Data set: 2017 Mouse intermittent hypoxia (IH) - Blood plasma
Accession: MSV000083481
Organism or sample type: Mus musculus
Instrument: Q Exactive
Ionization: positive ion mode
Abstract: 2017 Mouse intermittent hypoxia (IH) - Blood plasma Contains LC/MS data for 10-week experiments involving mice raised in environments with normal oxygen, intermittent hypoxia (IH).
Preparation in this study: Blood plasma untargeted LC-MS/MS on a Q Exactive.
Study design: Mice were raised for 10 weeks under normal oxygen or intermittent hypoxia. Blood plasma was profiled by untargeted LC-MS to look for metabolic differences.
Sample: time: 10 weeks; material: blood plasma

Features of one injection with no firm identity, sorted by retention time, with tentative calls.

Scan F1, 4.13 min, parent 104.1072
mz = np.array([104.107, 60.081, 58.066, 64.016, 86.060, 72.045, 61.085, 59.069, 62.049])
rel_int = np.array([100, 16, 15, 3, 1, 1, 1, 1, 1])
assignment = ["C5H14NO+ precursor", "C3H10N+ loss of C2H4O", "C3H8N+ loss of C2H6O", "", "", "", "", "", ""]
ID: [M]+ of C5H14NO; a weak lead is Choline, C[N+](C)(C)CCO or something close to it. Likely class: Organonitrogen compounds.
Structure candidates for C5H14NO [M]+, most likely first: Choline, C[N+](C)(C)CCO (0.46); none of these (0.54)

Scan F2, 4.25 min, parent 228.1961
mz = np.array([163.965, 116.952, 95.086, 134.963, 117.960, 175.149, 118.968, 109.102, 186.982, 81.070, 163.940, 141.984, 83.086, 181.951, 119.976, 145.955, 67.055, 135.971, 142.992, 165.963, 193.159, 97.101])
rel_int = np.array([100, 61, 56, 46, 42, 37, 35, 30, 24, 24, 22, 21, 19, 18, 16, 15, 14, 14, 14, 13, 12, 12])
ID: Ion formula probably C13H26NO2+. Some main peaks are unassigned, so the spectrum may be mixed.

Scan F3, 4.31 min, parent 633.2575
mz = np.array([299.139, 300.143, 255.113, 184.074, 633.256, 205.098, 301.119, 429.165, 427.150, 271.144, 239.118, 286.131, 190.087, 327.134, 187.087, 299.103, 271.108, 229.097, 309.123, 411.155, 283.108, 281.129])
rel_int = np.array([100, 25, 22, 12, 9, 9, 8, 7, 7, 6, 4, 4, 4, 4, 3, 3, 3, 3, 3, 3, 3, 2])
assignment = ["C17H19N2O3+", "", "C15H15N2O2+", "", "C33H37N4O9+ precursor", "C11H13N2O2+", "C16H17N2O4+", "C22H25N2O7+", "C22H23N2O7+", "C16H19N2O2+", "C15H15N2O+", "", "", "", "", "", "", "", "", "", "", ""]
ID: Ion formula probably C33H37N4O9+.

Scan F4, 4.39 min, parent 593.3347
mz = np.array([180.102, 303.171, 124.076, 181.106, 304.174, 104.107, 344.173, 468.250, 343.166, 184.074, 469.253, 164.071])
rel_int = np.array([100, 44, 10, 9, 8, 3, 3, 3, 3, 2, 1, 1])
assignment = ["C10H14NO2+", "C17H23N2O3+", "C7H10NO+", "", "", "", "", "", "", "", "", ""]
ID: Tentatively Urobilinogen, CCC1=C(C)C(Cc2[nH]c(Cc3[nH]c(CC4NC(=O)C(C)=C4CC)c(C)c3CCC(=O)O)c(CCC(=O)O)c2C)NC1=O (C33H44N4O6, [M+H]+).
Structure candidates for C33H44N4O6 [M+H]+, most likely first: Urobilinogen, CCC1=C(C)C(Cc2[nH]c(Cc3[nH]c(CC4NC(=O)C(C)=C4CC)c(C)c3CCC(=O)O)c(CCC(=O)O)c2C)NC1=O (0.65); CCC1=C(C)C(Cc2[nH]c(Cc3[nH]c(CC4NC(=O)C(CC)=C4C)c(C)c3CCC(=O)O)c(CCC(=O)O)c2C)NC1=O (0.06); none of these (0.29)

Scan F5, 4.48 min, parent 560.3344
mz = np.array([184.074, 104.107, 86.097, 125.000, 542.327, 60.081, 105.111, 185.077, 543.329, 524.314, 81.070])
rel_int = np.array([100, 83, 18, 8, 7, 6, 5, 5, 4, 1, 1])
assignment = ["C5H15NO4P+", "C5H14NO+", "C5H12N+", "C2H6O4P+", "C28H49NO7P+ loss of H2O", "C3H10N+", "", "", "", "", ""]
ID: Likely formula C28H50NO8P ([M+H]+, ion C28H51NO8P+).

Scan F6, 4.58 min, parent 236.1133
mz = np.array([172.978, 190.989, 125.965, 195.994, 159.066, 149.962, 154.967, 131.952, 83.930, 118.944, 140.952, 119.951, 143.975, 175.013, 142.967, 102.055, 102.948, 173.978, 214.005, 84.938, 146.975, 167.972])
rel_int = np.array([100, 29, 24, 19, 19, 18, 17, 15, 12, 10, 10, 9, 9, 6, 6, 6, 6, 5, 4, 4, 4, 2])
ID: Ion formula C9H18NO6+; adduct and structure open. Some main peaks are unassigned, so the spectrum may be mixed.

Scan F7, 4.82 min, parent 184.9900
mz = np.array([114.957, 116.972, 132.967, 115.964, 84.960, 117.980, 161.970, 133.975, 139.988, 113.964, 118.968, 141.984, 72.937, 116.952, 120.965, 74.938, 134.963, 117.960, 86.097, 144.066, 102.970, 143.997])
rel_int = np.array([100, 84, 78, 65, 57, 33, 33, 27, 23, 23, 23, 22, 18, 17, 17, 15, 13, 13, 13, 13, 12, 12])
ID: Likely inorganic or metal-containing ion.

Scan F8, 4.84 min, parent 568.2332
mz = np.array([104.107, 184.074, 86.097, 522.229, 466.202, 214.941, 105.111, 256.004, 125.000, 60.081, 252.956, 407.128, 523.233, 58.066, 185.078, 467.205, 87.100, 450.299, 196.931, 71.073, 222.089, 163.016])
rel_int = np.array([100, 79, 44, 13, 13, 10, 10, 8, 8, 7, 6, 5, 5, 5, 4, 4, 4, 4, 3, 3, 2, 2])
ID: Mass differences fit CH2O2 to 522.229. By mass alone: 104.107 C5H14NO+, 86.097 C5H12N+, 60.081 C3H10N+. Possible markers: 104.107 (choline).

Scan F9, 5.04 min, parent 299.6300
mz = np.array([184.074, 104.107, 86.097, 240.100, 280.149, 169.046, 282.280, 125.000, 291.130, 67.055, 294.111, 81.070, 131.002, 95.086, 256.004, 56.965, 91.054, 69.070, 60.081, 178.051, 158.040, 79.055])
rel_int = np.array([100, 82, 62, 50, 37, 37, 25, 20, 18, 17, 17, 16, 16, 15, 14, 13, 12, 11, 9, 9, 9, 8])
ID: By mass alone: 95.086 C7H11+, 91.054 C7H7+, 86.097 C5H12N+, 81.070 C6H9+, 79.055 C6H7+, 69.070 C5H9+, 67.055 C5H7+, 60.081 C3H10N+.

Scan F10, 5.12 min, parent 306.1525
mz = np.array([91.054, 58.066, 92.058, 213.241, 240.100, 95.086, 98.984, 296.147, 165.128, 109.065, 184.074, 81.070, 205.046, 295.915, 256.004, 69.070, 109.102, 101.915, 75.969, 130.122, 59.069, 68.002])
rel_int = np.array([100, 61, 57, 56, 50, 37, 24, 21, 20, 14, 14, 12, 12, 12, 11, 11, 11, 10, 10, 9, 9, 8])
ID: By mass alone: 109.102 C8H13+, 109.065 C7H9O+, 95.086 C7H11+, 91.054 C7H7+, 81.070 C6H9+, 69.070 C5H9+, 58.066 C3H8N+. Possible markers: 91.054 (benzyl or tropylium).

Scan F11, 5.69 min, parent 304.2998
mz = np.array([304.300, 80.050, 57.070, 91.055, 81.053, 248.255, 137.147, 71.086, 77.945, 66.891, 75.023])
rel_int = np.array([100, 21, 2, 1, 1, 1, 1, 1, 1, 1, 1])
assignment = ["C21H38N+ precursor", "C5H6N+", "C4H9+", "C7H7+", "", "", "", "", "", "", ""]
ID: Likely Cetylpyridinium, CCCCCCCCCCCCCCCC[n+]1ccccc1 or a close isomer (C21H38N, [M]+). Likely class: Pyridines and derivatives. A better scan would help confirm this.
Structure candidates for C21H38N [M]+, most likely first: Cetylpyridinium, CCCCCCCCCCCCCCCC[n+]1ccccc1 (0.84); none of these (0.16)

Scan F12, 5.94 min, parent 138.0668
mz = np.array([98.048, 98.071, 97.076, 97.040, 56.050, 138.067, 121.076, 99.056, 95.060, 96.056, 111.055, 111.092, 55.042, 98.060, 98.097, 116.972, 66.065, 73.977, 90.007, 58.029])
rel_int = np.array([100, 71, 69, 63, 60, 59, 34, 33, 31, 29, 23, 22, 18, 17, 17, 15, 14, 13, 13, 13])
assignment = ["", "", "", "C4H5N2O+ loss of C2H3N", "C3H6N+ loss of C3H2N2O", "C6H8N3O+ precursor", "", "C4H7N2O+ loss of C2HN", "C5H7N2+ loss of HNCO", "C4H6N3+ loss of C2H2O", "C5H7N2O+ loss of HCN", "", "", "C5H8NO+ loss of CN2", "", "", "", "", "", "C2H4NO+ loss of C4H4N2"]
ID: Ion formula probably C6H8N3O+. The call may need more than this one scan.

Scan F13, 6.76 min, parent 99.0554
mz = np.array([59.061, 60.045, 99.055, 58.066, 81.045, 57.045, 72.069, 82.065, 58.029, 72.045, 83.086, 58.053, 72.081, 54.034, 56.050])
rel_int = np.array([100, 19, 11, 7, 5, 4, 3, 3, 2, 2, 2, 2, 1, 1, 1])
assignment = ["", "C2H6NO+ loss of C2HN", "C4H7N2O+ precursor", "", "C4H5N2+ loss of H2O", "", "", "", "", "", "", "", "", "", ""]
ID: Likely formula C4H6N2O ([M+H]+, ion C4H7N2O+).

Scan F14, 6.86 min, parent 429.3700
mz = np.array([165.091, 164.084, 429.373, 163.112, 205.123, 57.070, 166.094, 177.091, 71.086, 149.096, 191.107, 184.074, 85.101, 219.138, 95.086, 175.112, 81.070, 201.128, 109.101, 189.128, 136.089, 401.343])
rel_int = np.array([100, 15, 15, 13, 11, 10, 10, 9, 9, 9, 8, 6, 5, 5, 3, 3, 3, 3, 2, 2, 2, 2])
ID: Ranked ion formulas (unconfirmed): C24H49N2O4+, score 0.68. The first would be C24H48N2O4 as [M+H]+. If C24H49N2O4+: fragments: 219.138 C14H19O2+, 205.123 C13H17O2+, 191.107 C12H15O2+, 177.091 C11H13O2+, 165.091 C10H13O2+, 163.112 C11H15O+, 149.096 C10H13O+, 85.101 C6H13+, 71.086 C5H11+, 57.070 C4H9+.

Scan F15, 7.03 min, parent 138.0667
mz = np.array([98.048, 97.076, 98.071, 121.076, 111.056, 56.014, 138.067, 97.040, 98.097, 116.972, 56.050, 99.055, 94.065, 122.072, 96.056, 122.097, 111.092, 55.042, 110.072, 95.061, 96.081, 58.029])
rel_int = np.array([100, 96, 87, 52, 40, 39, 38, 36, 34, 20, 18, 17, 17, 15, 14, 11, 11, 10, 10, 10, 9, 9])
assignment = ["", "", "", "", "C5H7N2O+ loss of HCN", "C2H2NO+ loss of C4H6N2", "C6H8N3O+ precursor", "C4H5N2O+ loss of C2H3N", "", "", "C3H6N+ loss of C3H2N2O", "C4H7N2O+ loss of C2HN", "", "", "C4H6N3+ loss of C2H2O", "", "", "", "C5H8N3+ loss of CO", "C5H7N2+ loss of HNCO", "", "C2H4NO+ loss of C4H4N2"]
ID: Ion formula probably C6H8N3O+. The call may need more than this one scan.

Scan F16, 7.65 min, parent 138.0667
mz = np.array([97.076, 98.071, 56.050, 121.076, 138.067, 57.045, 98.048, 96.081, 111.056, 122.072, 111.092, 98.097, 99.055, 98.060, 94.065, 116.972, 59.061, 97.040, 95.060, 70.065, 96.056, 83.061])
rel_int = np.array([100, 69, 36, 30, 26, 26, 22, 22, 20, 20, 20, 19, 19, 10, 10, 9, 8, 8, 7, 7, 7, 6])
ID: Ion formula probably C6H8N3O+. The call may need more than this one scan.

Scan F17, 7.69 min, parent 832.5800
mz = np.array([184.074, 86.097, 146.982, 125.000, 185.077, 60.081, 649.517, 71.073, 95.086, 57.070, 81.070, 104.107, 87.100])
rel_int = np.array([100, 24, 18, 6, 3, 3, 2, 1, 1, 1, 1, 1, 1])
assignment = ["", "C5H12N+", "C2H5NaO4P+", "", "", "", "", "", "", "", "", "", ""]
ID: Ion formula probably C46H84NNaO8P+. This ion alone may not settle the call.

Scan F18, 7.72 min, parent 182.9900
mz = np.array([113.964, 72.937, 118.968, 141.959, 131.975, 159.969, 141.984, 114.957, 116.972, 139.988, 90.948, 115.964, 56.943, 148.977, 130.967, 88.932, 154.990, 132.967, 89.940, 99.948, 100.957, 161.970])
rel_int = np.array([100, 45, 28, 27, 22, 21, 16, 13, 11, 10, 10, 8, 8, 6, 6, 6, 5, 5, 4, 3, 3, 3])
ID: Likely inorganic or metal-containing ion.

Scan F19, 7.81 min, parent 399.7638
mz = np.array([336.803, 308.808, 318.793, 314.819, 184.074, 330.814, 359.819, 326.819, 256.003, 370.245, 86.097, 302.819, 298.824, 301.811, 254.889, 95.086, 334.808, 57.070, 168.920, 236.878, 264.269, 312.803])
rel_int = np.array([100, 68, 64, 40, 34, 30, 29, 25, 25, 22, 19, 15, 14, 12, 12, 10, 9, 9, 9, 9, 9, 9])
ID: Likely inorganic or metal-containing ion.

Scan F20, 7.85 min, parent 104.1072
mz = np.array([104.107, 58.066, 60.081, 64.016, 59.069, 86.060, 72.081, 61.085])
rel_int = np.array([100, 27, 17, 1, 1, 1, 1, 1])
assignment = ["C5H14NO+ precursor", "C3H8N+ loss of C2H6O", "C3H10N+ loss of C2H4O", "", "", "", "", ""]
ID: [M]+ of C5H14NO; a weak lead is Choline, C[N+](C)(C)CCO or something close to it. Likely class: Organonitrogen compounds.
Structure candidates for C5H14NO [M]+, most likely first: Choline, C[N+](C)(C)CCO (0.46); none of these (0.54)

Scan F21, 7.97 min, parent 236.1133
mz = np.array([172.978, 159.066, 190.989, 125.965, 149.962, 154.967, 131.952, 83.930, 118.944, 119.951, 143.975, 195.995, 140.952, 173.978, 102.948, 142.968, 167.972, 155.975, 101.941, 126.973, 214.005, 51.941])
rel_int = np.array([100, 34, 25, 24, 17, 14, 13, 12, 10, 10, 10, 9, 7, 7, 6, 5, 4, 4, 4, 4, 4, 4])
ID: Ion formula C9H18NO6+; adduct and structure open. Some main peaks are unassigned, so the spectrum may be mixed.

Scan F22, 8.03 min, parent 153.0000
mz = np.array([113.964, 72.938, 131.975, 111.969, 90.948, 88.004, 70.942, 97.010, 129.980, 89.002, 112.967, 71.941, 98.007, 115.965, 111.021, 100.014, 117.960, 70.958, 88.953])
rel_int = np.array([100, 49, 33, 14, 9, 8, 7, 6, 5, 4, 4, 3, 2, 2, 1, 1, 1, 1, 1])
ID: Likely inorganic or metal-containing ion.
